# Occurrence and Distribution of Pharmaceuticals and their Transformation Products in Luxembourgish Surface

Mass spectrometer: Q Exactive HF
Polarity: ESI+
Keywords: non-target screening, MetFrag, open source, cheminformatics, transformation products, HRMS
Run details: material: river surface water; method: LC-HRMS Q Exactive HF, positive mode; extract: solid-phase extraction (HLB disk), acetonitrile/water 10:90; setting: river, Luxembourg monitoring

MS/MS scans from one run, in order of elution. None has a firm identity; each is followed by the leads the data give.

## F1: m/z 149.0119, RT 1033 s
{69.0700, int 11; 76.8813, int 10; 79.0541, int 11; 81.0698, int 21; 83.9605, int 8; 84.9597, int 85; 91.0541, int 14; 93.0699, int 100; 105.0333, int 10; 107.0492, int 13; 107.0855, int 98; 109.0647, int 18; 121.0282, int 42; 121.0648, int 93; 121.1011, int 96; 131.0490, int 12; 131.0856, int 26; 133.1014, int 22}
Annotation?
Formula: undetermined. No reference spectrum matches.

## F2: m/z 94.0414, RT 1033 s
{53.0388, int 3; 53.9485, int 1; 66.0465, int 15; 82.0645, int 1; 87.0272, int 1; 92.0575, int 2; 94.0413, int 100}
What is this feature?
Losses from the precursor: CO to 66.0465. Fragments with one fitting formula: 53.0388 C4H5+. Formula: undetermined. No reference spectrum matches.

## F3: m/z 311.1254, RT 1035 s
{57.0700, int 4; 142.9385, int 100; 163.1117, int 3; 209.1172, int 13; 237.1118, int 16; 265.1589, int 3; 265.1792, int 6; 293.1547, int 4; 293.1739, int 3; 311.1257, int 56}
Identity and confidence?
The ion is C17H20NaO4+. Another ion of the same compound would help confirm this.

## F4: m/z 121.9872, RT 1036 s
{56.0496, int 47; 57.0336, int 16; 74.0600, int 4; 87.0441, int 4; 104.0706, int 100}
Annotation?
Likely inorganic or metal-containing ion. This scan alone may not settle the call. Estimated probability 0.77.

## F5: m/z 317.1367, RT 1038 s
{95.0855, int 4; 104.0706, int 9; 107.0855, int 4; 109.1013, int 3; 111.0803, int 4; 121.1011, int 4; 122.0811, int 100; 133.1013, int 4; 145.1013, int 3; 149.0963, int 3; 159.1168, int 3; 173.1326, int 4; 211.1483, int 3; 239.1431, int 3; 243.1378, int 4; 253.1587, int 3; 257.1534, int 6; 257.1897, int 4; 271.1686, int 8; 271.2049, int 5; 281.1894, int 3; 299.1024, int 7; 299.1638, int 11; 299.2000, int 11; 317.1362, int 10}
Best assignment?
Best ion formula, uncertain: C16H22NaO5+. Another ion of the same compound would help confirm this. Much of the strong signal is not assigned to this ion.

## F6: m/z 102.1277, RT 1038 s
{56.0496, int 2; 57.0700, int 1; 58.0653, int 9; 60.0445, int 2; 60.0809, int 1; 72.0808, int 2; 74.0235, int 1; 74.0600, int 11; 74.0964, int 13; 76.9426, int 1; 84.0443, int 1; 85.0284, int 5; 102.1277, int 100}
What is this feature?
Losses from the precursor: C2H4 to 74.0964. [M+H]+ of C6H15N; best candidate, uncertain: Triethylamine, CCN(CC)CC. Estimated probability 0.56.
Structure candidates for C6H15N [M+H]+, most likely first: 56% Triethylamine, CCN(CC)CC | 44% not listed

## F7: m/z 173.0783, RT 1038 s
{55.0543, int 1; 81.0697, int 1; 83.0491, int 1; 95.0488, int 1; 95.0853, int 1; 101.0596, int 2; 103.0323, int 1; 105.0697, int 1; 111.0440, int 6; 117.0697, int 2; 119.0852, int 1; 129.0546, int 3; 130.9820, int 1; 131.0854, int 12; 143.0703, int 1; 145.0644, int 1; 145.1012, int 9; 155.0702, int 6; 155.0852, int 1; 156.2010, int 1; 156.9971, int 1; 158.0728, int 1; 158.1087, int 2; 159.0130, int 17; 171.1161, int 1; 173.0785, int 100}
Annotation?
Best ion formula, uncertain: C6H14NaO4+. Another ion of the same compound would help confirm this.

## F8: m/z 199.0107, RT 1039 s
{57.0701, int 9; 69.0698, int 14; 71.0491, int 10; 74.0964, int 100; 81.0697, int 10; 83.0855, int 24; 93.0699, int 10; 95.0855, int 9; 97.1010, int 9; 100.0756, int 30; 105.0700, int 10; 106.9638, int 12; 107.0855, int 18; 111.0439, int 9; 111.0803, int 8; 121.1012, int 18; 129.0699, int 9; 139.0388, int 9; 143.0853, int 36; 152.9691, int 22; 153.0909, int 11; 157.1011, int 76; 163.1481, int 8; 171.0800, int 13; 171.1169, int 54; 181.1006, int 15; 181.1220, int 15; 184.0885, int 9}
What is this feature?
Probably not a sample metabolite as such: nickel adduct ion, NiC4H13O5+. This scan alone may not settle the call. Estimated probability 0.72.

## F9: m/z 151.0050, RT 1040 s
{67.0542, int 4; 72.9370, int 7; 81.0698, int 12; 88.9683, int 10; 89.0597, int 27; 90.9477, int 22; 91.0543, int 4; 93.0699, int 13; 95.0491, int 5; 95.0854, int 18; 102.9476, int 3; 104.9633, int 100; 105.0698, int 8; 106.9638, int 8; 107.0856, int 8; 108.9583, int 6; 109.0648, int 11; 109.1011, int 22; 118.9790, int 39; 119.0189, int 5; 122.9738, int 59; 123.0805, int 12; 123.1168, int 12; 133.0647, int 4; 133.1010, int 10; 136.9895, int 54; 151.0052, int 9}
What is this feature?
Likely inorganic or metal-containing ion. Estimated probability 0.80.

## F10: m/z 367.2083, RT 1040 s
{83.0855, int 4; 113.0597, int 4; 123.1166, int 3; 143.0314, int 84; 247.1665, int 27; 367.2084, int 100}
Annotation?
Ion C18H32NaO6+, likely [M+Na]+ of C18H32O6; structure open. Estimated probability 0.75.

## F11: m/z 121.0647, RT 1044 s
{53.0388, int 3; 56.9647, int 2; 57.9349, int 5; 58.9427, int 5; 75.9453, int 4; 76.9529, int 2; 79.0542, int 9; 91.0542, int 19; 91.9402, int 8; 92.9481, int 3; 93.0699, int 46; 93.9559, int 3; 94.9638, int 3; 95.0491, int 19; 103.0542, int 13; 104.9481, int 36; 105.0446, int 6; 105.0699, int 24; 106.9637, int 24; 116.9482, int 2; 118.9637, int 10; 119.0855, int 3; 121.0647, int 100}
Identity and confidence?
Losses from the precursor: H2O to 103.0542, CO to 93.0699, CH2O to 91.0542, C2H2O to 79.0542. Assigned ions: 93.0699 C7H9+, 91.0542 C7H7+. The ion is C8H9O+.

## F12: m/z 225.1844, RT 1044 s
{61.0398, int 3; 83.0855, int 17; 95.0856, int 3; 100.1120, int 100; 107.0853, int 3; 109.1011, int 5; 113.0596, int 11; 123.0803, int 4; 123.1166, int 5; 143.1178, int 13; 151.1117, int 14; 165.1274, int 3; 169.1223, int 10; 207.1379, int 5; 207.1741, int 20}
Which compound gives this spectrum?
Losses from the precursor: H2O to 207.1741. The ion is C14H25O2+.

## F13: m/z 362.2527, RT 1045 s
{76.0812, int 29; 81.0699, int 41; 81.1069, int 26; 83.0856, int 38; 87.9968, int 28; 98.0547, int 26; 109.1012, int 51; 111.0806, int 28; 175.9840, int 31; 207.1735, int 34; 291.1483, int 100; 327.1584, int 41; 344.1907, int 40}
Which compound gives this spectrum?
Best ion formula, uncertain: C18H36NO6+. Another ion of the same compound would help confirm this.

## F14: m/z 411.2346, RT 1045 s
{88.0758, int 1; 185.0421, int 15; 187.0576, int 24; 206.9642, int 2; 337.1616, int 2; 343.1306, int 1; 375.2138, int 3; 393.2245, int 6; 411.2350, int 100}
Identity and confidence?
Losses from the precursor: H2O to 393.2245, 2 H2O to 375.2138. Best ion formula, uncertain: C20H36NaO7+. Estimated probability 0.66.

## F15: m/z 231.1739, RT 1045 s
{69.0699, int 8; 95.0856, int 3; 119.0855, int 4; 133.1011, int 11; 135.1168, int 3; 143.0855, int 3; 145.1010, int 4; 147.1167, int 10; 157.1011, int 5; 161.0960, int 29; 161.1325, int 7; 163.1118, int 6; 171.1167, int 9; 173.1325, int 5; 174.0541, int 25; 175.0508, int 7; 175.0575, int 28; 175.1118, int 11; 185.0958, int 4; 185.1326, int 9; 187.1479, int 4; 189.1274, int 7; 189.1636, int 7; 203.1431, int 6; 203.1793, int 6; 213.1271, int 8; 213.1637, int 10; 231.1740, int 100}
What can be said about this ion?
Losses from the precursor: H2O to 213.1637, C3H6 to 189.1274, C2H6O to 185.1326, C4H8 to 175.1118. Ion C16H23O+, likely [M+H-H2O]+ of C16H24O2; structure open. This scan alone may not settle the call. Estimated probability 0.72.

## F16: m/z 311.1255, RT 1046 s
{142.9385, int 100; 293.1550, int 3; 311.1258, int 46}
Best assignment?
Best ion formula, uncertain: C17H20NaO4+. Another ion of the same compound would help confirm this. Much of the strong signal is not assigned to this ion.

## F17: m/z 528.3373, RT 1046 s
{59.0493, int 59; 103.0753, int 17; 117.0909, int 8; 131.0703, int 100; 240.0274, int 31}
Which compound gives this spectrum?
Ion C24H50NO11+, likely [M+NH4]+ of C24H46O11; structure open. Estimated probability 0.87.

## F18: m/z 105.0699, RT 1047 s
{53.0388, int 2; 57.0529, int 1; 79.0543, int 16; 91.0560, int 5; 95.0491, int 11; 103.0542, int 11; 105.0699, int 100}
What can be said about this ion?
The ion is C8H9+.

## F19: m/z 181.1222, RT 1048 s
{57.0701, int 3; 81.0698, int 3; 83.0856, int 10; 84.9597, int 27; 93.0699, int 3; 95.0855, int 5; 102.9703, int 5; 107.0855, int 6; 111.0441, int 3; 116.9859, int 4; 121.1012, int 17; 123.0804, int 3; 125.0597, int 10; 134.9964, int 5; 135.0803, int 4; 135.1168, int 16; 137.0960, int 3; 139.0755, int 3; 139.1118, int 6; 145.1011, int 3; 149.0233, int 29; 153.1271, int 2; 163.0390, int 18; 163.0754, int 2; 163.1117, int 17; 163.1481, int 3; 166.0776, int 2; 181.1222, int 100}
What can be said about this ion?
Losses from the precursor: H2O to 163.1117, CH2O2 to 135.1168, C4H8 to 125.0597, C2H4O2 to 121.1012. Ion C11H17O2+, likely [M+H]+ of C11H16O2; structure open. Estimated probability 0.75.
Structure candidates for C11H16O2 [M+H]+, most likely first: 12% Dihydroactinidiolide, CC1(C)CCCC2(C)OC(=O)C=C12 | 88% not listed
